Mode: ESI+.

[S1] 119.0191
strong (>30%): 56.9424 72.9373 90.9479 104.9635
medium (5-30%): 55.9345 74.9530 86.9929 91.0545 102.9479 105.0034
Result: Reads as inorganic or metal-containing ion. Estimated probability 0.80. RT 17.3 min.

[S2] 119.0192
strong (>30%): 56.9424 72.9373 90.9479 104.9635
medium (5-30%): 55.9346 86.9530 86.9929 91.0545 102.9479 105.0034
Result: Reads as inorganic or metal-containing ion. Estimated probability 0.80. RT 18.1 min.

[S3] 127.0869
strong (>30%): 84.0810 [C5H10N+ loss of HNCO] 113.0191 127.0868 [precursor]
medium (5-30%): 55.9346 56.0497 [C3H6N+ loss of C3H5NO] 57.0701 [C4H9+ loss of C2H2N2O] 78.9971 97.0078 99.0035 111.0233
Result: Ion C6H11N2O+, likely [M+H]+ of C6H10N2O; structure open. Estimated probability 0.77. RT 19.0 min.
Candidates for C6H10N2O [M+H]+, with the chance of each: C=CC1NC(=O)NC1C (in silico): 0.14 | 4-ethyl-5,6-dihydro-1H-pyrimidin-2-one, CCC1=NC(=O)NCC1: 0.11 | 5-ethyl-3,4-dihydro-1H-pyrimidin-2-one, CCC1=CNC(=O)NC1: 0.06 | 5,6-dimethyl-3,4-dihydro-1H-pyrimidin-2-one, CC1=C(C)NC(=O)NC1: 0.04 | 3,3a,4,5,6,6a-hexahydro-1H-cyclopenta[d]imidazol-2-one, O=C1NC2CCCC2N1: 0.03 | something else: 0.62

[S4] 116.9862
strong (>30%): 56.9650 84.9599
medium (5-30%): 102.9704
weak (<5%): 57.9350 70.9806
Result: Reads as inorganic or metal-containing ion. Estimated probability 0.80. RT 21.0 min.

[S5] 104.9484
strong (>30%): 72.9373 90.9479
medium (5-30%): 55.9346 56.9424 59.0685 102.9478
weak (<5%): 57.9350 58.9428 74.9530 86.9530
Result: Reads as inorganic or metal-containing ion. Estimated probability 0.80. RT 24.6 min.

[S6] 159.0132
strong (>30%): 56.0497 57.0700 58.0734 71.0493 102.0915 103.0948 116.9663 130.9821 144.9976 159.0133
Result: Neutral losses: C2H4 to 130.9821, C3H6 to 116.9663. RT 28.6 min.

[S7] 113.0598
strong (>30%): 69.0337 [C4H5O+ loss of C2H4O] 113.0599 [precursor]
medium (5-30%): 83.1103
Result: Ion C6H9O2+, likely [M+H]+ of C6H8O2; structure open. This scan alone may not settle the call. Estimated probability 0.84. RT 28.8 min.

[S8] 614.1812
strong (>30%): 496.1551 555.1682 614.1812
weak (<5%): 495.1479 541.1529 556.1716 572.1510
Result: Tentative formulas, best first: C29H32N3O10S+ (score 0.09, explains 89%). RT 28.8 min.

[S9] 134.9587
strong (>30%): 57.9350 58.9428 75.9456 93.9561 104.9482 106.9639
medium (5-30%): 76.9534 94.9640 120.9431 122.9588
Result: Reads as inorganic or metal-containing ion. Estimated probability 0.80. RT 28.9 min.

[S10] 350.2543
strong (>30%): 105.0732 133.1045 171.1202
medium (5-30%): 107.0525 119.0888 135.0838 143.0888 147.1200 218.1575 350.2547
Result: Tentative formulas, best first: C18H40NOS2+ (score 0.21, explains 82%). RT 29.2 min.

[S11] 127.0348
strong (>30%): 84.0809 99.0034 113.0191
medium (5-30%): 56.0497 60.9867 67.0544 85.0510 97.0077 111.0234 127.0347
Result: Neutral losses: C2H4 to 99.0034. RT 29.5 min.

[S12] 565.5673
strong (>30%): 282.2794 [C18H36NO+] 310.3106 [C20H40NO+] 565.5668 [precursor]
medium (5-30%): 281.2955 [C18H37N2+] 299.3059 [C18H39N2O+] 309.3266 [C20H41N2+] 327.3370 [C20H43N2O+]
Result: Likely N-[2-(hexadecanoylamino)ethyl]octadecanamide, CCCCCCCCCCCCCCCCCC(=O)NCCNC(=O)CCCCCCCCCCCCCCC or a close isomer (C36H72N2O2, [M+H]+). Class: Fatty Acyls. Estimated probability 0.73. RT 32.2 min.
Candidates for C36H72N2O2 [M+H]+, with the chance of each: N-[2-(hexadecanoylamino)ethyl]octadecanamide, CCCCCCCCCCCCCCCCCC(=O)NCCNC(=O)CCCCCCCCCCCCCCC: 0.73 | something else: 0.27

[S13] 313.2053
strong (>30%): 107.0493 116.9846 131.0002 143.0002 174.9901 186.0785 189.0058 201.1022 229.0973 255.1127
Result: Unknown. RT 32.3 min.

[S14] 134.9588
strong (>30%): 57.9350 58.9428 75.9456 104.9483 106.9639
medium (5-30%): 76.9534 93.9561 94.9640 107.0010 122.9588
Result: Reads as inorganic or metal-containing ion. Estimated probability 0.80. RT 32.3 min.

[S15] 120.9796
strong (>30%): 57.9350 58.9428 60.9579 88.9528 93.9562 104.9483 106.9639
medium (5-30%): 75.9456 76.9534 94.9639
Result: Reads as inorganic or metal-containing ion. Estimated probability 0.80. RT 33.6 min.

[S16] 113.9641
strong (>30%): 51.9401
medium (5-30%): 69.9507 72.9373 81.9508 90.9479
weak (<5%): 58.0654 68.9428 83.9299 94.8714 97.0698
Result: Reads as inorganic or metal-containing ion. Estimated probability 0.80. RT 34.0 min.

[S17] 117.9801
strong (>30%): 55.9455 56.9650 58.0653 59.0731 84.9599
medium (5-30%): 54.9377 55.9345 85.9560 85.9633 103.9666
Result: Reads as inorganic or metal-containing ion. Estimated probability 0.80. RT 34.0 min.

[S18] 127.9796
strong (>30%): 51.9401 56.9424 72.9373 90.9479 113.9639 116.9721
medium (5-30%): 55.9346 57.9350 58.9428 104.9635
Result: Reads as inorganic or metal-containing ion. Estimated probability 0.80. RT 34.1 min.

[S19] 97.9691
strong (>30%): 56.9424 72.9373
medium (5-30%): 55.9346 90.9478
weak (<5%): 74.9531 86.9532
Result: Reads as inorganic or metal-containing ion. Estimated probability 0.80. RT 34.1 min.

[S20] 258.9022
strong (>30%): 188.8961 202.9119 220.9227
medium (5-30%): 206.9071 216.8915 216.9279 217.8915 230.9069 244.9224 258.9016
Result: Reads as inorganic or metal-containing ion. Estimated probability 0.80. RT 34.3 min.

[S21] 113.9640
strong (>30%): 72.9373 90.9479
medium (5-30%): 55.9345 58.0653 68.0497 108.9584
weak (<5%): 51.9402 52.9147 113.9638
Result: Probably not a sample metabolite as such: iron adduct ion, FeC2H4NO+. Estimated probability 0.97. RT 34.7 min.

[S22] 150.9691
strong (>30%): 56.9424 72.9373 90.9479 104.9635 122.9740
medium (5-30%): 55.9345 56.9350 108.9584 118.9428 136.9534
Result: Reads as inorganic or metal-containing ion. Estimated probability 0.80. RT 34.8 min.

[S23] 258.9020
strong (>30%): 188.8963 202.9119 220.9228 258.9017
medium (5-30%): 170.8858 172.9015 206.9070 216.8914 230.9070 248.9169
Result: Reads as inorganic or metal-containing ion. Estimated probability 0.80. RT 34.8 min.

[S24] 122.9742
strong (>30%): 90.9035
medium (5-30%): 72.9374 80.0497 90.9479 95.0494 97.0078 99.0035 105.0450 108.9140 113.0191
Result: Neutral losses: CH4O to 90.9479. RT 35.0 min.

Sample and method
Mass spectrometer: Orbitrap ID-X
Preparation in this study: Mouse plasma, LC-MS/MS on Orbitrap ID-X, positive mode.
Method: positive mode, Orbitrap ID-X
Run type: pooled QC
Study: Snake Metabolomics bothrops Daboia
